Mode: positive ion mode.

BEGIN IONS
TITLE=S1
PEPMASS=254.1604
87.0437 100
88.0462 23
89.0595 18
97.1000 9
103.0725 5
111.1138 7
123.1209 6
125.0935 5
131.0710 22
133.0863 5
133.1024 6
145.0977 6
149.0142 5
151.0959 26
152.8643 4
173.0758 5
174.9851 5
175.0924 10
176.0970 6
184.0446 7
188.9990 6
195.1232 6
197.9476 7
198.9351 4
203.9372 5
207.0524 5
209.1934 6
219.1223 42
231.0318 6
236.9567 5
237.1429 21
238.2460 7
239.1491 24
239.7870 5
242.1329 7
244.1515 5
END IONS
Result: Best ion formula, uncertain: C10H24NO6+. This scan alone may not settle the call. Confidence 0.80. Eluted at 0.7 min.
Peak assignments: m/z 87.0437 C4H7O2+ loss of C6H17NO4; m/z 89.0595 C4H9O2+ loss of C6H15NO4; m/z 131.0710 C6H11O3+ loss of C4H13NO3; m/z 133.0863 C6H13O3+ loss of C4H11NO3; m/z 151.0959 C6H15O4+ loss of C4H9NO2; m/z 195.1232 C8H19O5+ loss of C2H5NO; m/z 219.1223 C10H19O5+ loss of H2O + NH3

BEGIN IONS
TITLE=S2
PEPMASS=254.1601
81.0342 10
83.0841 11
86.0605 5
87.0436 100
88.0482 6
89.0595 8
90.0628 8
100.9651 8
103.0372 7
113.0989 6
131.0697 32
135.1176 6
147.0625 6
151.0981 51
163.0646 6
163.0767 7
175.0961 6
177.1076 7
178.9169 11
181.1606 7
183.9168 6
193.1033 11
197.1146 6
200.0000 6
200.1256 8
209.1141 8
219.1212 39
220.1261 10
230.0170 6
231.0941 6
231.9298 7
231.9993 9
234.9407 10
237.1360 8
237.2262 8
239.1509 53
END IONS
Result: Best ion formula, uncertain: C10H24NO6+. This scan alone may not settle the call. Confidence 0.80. Eluted at 0.7 min.
Peak assignments: m/z 81.0342 C5H5O+ loss of C5H19NO5; m/z 87.0436 C4H7O2+ loss of C6H17NO4; m/z 89.0595 C4H9O2+ loss of C6H15NO4; m/z 131.0697 C6H11O3+ loss of C4H13NO3; m/z 151.0981 C9H13NO+•; m/z 175.0961 C8H15O4+ loss of C2H9NO2; m/z 219.1212 C10H19O5+ loss of H2O + NH3

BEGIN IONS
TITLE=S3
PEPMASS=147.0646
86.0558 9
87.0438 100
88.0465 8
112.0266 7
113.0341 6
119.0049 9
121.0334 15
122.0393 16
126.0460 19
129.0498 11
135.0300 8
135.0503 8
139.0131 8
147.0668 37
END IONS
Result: Ion C6H11O4+, likely [M+H]+ of C6H10O4; structure open. Confidence 0.79. Eluted at 0.8 min.
Peak assignments: m/z 87.0438 C4H7O2+ loss of C2H4O2; m/z 147.0668 C6H11O4+ (precursor)

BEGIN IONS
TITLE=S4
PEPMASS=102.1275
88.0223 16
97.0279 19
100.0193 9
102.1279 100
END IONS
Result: Best ion formula, uncertain: C6H16N+. This scan alone may not settle the call. Eluted at 0.8 min.

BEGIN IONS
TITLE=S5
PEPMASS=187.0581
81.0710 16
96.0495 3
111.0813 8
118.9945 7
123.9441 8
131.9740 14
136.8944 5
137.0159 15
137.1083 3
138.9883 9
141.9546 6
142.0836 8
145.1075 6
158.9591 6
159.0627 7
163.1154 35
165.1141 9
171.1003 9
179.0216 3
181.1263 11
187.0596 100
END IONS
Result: Precursor loses CO to 159.0627, C5H8 to 118.9945. Formula: undetermined. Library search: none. Eluted at 0.8 min.

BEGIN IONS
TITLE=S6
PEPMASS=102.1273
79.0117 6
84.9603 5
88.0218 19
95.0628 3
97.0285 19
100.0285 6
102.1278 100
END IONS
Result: Best ion formula, uncertain: C6H16N+. Eluted at 0.8 min.

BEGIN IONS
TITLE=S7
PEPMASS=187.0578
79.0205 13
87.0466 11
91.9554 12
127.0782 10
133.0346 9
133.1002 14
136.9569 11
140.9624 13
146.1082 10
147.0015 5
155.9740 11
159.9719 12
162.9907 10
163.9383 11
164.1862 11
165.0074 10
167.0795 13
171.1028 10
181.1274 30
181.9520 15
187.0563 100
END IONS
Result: Best ion formula, uncertain: C6H12NaO5+. The call may need more than this one scan. Some main peaks are unassigned, so the spectrum may be mixed. Eluted at 0.8 min.

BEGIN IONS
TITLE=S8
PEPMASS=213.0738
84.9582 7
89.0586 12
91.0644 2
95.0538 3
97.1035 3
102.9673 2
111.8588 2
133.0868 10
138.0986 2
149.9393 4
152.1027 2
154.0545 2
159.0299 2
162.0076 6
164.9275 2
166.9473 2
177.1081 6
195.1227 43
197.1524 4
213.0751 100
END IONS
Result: By mass alone: 133.0868 C6H13O3+, 89.0586 C4H9O2+. Formula: undetermined. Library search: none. Eluted at 0.9 min.

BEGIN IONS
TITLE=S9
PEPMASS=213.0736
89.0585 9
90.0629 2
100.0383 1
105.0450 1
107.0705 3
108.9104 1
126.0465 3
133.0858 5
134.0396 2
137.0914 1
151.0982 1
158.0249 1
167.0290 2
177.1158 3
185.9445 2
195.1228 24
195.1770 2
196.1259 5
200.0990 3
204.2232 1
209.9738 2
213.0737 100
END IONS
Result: Best ion formula, uncertain: C8H14NaO5+. Another ion of the same compound would help confirm this. Eluted at 0.9 min.

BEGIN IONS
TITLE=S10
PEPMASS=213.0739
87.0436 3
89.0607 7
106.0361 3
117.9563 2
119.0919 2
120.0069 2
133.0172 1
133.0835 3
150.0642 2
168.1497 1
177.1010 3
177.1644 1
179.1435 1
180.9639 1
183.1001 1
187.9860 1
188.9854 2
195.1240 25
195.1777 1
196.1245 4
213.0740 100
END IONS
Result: Best ion formula, uncertain: C8H14NaO5+. Another ion of the same compound would help confirm this. Eluted at 0.9 min.

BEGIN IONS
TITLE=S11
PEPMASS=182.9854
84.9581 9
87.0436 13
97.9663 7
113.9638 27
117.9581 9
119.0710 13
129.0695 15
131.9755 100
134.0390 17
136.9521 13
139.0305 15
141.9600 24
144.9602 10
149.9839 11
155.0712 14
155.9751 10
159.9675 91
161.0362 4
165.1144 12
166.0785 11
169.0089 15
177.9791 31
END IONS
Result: Likely inorganic or metal-containing ion. This scan alone may not settle the call. Confidence 0.74. Eluted at 0.9 min.

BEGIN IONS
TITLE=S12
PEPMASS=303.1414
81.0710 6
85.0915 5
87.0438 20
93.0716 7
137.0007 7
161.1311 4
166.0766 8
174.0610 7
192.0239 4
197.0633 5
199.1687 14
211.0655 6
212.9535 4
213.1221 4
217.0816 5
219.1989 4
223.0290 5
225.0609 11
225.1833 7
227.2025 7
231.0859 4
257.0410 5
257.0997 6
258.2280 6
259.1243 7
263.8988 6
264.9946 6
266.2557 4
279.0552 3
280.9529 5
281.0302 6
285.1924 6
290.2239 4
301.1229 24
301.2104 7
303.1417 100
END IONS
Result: Precursor loses C2H6O to 257.0997. By mass alone: 87.0438 C4H7O2+. Formula: undetermined. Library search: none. Eluted at 0.9 min.

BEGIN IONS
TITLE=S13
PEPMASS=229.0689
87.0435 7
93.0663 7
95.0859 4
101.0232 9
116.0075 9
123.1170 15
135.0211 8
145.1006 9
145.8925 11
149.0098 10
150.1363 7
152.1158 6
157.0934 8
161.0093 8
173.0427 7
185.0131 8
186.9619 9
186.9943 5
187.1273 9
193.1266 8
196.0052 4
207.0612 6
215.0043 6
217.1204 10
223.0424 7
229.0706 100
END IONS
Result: By mass alone: 101.0232 C4H5O3+, 87.0435 C4H7O2+. Formula: undetermined. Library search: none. Eluted at 1.0 min.

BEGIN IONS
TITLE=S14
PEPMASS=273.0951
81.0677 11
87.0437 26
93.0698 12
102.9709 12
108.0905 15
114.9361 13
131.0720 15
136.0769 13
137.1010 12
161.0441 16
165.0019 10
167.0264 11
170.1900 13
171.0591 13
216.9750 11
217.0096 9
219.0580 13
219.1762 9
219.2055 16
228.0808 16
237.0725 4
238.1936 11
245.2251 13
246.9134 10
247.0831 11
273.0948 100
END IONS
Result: Precursor loses 2 H2O to 237.0725. By mass alone: 93.0698 C7H9+, 87.0437 C4H7O2+. Formula: undetermined. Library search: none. Eluted at 1.0 min.

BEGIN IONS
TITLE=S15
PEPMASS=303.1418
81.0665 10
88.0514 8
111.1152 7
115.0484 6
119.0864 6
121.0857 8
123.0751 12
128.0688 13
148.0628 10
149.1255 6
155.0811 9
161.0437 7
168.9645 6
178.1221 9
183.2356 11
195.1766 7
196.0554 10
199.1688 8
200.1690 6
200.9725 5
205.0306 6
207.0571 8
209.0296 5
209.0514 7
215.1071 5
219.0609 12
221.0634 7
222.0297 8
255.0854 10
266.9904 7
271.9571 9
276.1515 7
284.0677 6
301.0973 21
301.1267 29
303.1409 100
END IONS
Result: Best ion formula, uncertain: C13H20N4NaO3+. Eluted at 1.0 min.

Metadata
MS platform: maXis
Sample metadata: method: RP C18 LC-MS/MS positive, maXis qTOF; run type: blank
Data set: AMG 500 antibiotics 09222016
